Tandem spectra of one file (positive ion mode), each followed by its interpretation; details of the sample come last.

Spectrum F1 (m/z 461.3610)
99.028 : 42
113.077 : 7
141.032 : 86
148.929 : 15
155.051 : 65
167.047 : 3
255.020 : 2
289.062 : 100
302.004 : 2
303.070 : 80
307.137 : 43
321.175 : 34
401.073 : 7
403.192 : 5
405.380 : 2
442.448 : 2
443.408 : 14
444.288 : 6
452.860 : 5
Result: Best ion formula, uncertain: C29H49O4+. Another ion of the same compound would help confirm this. Much of the strong signal is not assigned to this ion. RT = 25.6 min

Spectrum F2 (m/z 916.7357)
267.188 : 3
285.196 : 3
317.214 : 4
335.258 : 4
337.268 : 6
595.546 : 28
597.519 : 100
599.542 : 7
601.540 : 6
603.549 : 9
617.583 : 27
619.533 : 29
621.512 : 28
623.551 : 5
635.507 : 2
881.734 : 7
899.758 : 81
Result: Best ion formula, uncertain: C59H98NO6+. RT = 25.7 min

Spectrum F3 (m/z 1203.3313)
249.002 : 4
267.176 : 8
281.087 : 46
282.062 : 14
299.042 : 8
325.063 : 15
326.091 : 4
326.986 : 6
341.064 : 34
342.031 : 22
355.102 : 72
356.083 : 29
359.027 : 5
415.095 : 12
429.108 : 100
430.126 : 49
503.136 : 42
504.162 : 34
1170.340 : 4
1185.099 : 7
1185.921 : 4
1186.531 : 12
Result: Reads as siloxane background ion. A better scan would help confirm this. RT = 25.7 min

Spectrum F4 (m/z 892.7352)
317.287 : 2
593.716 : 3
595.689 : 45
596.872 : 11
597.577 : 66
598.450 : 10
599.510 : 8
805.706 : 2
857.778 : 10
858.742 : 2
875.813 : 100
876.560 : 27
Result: Best ion formula, uncertain: C57H98NO6+. A better scan would help confirm this. Much of the strong signal is not assigned to this ion. RT = 25.8 min

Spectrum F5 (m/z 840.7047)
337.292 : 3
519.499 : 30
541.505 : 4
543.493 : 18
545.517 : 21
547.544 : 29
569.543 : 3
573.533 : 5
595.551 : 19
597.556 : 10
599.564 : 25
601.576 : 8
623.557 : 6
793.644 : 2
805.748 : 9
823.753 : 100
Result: Best ion formula, uncertain: C53H94NO6+. RT = 25.8 min

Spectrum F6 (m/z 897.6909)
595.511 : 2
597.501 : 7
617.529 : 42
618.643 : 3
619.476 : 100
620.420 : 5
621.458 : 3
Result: The ion is C57H94NaO6+. A better scan would help confirm this. RT = 25.9 min

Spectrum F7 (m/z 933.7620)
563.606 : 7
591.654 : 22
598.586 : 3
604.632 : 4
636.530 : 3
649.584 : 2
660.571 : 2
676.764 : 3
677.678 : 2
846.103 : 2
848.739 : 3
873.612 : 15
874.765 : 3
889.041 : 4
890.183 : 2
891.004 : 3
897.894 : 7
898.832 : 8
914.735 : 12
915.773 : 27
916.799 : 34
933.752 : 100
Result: Best ion formula, uncertain: C59H101N2O6+. Another ion of the same compound would help confirm this. RT = 25.9 min

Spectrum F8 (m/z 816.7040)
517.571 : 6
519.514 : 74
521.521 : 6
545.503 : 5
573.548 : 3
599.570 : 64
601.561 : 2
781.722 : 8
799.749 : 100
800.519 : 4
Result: Best ion formula, uncertain: C51H94NO6+. RT = 26.0 min

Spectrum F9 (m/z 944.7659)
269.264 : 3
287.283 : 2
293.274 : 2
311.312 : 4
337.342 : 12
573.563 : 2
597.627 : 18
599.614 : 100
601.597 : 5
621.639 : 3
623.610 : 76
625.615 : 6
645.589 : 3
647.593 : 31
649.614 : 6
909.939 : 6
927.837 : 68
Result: Likely formula C61H98O6 ([M+NH4]+, ion C61H102NO6+). A better scan would help confirm this. RT = 26.3 min.
Assigned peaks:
599.614 C42H79O+
623.610 C44H79O+
649.614 C42H81O4+

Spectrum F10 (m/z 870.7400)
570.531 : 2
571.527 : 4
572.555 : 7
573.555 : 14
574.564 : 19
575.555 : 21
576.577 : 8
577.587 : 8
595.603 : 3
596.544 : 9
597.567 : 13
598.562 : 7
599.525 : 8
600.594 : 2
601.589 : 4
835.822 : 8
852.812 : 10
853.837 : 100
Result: Best ion formula, uncertain: C55H98NO6+. What was isolated is the M+2 isotope of that ion. RT = 26.3 min

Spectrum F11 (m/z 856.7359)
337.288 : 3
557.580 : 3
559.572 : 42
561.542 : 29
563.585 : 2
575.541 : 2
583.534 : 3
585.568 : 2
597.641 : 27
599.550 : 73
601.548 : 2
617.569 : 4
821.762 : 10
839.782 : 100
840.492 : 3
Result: Best ion formula, uncertain: C54H98NO6+. RT = 26.5 min

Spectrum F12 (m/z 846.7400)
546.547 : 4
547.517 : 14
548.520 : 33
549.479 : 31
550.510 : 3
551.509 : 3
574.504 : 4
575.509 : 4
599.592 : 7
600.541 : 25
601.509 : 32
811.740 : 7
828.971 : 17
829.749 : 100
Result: Best ion formula, uncertain: C53H98NO6+. What was isolated is the M+2 isotope of that ion. RT = 26.6 min

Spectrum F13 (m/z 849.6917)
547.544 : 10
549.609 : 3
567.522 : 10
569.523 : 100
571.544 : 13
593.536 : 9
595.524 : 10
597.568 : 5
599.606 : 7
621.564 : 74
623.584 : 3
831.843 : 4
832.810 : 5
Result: The ion is C53H94NaO6+. A better scan would help confirm this. RT = 26.6 min

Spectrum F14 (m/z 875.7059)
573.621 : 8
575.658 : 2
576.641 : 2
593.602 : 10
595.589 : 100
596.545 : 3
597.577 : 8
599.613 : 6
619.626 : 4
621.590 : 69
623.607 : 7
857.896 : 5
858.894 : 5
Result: The ion is C55H96NaO6+. A better scan would help confirm this. RT = 26.6 min

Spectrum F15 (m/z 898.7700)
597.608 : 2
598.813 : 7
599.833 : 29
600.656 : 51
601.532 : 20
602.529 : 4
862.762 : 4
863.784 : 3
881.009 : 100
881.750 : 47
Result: Best ion formula, uncertain: C57H102NO6+. What was isolated is the M+2 isotope of that ion. RT = 26.7 min

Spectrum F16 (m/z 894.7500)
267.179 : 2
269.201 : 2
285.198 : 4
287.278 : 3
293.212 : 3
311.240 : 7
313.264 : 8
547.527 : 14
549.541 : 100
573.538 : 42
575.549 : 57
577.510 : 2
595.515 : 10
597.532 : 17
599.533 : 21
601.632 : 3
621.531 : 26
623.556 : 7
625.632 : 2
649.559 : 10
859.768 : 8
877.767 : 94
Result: Best ion formula, uncertain: C57H100NO6+. RT = 26.7 min

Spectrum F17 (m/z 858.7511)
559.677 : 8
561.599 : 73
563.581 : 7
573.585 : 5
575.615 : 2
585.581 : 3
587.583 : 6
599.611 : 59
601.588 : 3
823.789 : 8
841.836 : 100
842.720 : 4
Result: The ion is C54H100NO6+. A better scan would help confirm this. RT = 26.8 min

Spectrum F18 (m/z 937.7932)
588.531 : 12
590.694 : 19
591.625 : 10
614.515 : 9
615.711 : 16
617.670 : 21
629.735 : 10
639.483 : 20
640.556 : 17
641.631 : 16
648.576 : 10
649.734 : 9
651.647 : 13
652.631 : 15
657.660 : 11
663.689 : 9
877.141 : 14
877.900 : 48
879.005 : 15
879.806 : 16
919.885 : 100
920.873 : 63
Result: Best ion formula, uncertain: C59H105N2O6+. Another ion of the same compound would help confirm this. RT = 26.9 min

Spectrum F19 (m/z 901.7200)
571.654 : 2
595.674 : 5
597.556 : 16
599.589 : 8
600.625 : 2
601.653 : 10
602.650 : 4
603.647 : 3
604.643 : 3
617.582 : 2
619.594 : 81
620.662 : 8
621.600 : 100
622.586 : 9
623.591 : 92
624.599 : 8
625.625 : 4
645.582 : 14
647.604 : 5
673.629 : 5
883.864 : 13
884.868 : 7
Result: The ion is C57H98NaO6+. A better scan would help confirm this. RT = 26.9 min

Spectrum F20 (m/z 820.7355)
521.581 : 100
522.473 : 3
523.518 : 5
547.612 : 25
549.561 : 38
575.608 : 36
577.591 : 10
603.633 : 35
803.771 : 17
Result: Best ion formula, uncertain: C51H98NO6+. RT = 27.0 min

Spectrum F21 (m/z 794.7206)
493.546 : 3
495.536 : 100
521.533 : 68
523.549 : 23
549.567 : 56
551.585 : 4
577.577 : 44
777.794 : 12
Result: The ion is C49H96NO6+. A better scan would help confirm this. RT = 27.0 min

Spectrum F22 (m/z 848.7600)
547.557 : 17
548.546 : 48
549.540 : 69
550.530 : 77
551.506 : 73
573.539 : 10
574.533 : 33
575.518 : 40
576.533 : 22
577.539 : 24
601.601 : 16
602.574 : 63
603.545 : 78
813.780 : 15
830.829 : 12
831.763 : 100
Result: Best ion formula, uncertain: C53H100NO6+. What was isolated is the M+2 isotope of that ion. RT = 27.0 min

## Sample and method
Sample origin: Homo sapiens
Instrument: LTQ Velos ETD
Sample: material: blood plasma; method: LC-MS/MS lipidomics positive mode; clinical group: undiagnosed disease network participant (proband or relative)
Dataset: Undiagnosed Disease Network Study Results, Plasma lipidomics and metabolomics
